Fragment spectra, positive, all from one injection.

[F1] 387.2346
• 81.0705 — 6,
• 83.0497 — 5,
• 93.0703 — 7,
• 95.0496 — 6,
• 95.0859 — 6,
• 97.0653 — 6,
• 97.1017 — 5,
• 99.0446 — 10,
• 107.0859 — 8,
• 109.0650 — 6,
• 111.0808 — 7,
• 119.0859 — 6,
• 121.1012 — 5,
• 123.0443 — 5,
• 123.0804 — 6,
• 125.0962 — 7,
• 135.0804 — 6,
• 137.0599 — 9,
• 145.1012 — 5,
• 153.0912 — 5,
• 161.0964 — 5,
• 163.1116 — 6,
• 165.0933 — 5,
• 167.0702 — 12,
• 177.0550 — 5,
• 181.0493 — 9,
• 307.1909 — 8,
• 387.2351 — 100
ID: Likely formula C18H36O7 ([M+Na]+, ion C18H36NaO7+). This ion alone may not settle the call. RT = 3.3 min.
Peak assignments: 387.2351: C18H36NaO7+ precursor; 167.0702: C9H11O3+; 163.1116: C11H15O+; 161.0964: C11H13O+; 153.0912: C9H13O2+; 145.1012: C11H13+; 137.0599: C8H9O2+; 135.0804: C9H11O+; 125.0962: C8H13O+; 123.0804: C8H11O+; 123.0443: C7H7O2+; 121.1012: C9H13+; 119.0859: C9H11+; 111.0808: C7H11O+; 109.0650: C7H9O+; 107.0859: C8H11+; 99.0446: C5H7O2+; 97.1017: C7H13+; 97.0653: C6H9O+; 95.0859: C7H11+; 95.0496: C6H7O+; 93.0703: C7H9+; 83.0497: C5H7O+; 81.0705: C6H9+

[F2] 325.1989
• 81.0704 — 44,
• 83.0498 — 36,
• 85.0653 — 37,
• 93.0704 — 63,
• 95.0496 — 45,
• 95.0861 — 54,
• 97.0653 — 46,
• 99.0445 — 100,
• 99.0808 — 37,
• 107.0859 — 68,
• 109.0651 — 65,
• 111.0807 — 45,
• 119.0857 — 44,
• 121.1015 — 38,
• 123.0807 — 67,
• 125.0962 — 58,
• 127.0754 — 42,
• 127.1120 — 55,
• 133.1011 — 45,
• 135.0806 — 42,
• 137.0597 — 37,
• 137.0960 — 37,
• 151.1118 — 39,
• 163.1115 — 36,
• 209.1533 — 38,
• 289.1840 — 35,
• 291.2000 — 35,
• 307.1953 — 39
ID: Likely formula C18H28O5 ([M+H]+, ion C18H29O5+). RT = 3.4 min.
Peak assignments: 209.1533: C13H21O2+; 163.1115: C11H15O+; 151.1118: C10H15O+; 137.0960: C9H13O+; 137.0597: C8H9O2+; 135.0806: C9H11O+; 133.1011: C10H13+; 127.1120: C8H15O+; 127.0754: C7H11O2+; 125.0962: C8H13O+; 123.0807: C8H11O+; 121.1015: C9H13+; 119.0857: C9H11+; 111.0807: C7H11O+; 109.0651: C7H9O+; 107.0859: C8H11+; 99.0808: C6H11O+; 99.0445: C5H7O2+; 97.0653: C6H9O+; 95.0861: C7H11+; 95.0496: C6H7O+; 93.0704: C7H9+; 85.0653: C5H9O+; 83.0498: C5H7O+; 81.0704: C6H9+

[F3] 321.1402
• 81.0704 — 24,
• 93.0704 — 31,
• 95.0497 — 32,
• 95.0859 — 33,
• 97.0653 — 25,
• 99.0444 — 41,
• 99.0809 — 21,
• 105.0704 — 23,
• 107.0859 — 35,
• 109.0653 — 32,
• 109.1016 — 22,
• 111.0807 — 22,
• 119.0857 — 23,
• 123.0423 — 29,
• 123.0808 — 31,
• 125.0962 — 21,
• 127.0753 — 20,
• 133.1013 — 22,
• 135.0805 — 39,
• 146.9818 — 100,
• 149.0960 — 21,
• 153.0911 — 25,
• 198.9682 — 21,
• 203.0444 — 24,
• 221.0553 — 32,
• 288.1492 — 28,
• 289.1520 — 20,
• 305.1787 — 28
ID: Small ions: 119.0857 C9H11+, 111.0807 C7H11O+, 109.1016 C8H13+, 109.0653 C7H9O+, 107.0859 C8H11+, 105.0704 C8H9+, 99.0809 C6H11O+, 99.0444 C5H7O2+, 97.0653 C6H9O+, 95.0859 C7H11+, 95.0497 C6H7O+, 93.0704 C7H9+, 81.0704 C6H9+. RT = 3.4 min

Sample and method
Listed for the study as a whole: Homo sapiens, environmental samples
MS platform: Orbitrap (Q-Exactive)
Study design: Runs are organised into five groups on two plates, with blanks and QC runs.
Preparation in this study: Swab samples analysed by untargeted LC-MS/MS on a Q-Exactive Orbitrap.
Sample: material: swab
Repository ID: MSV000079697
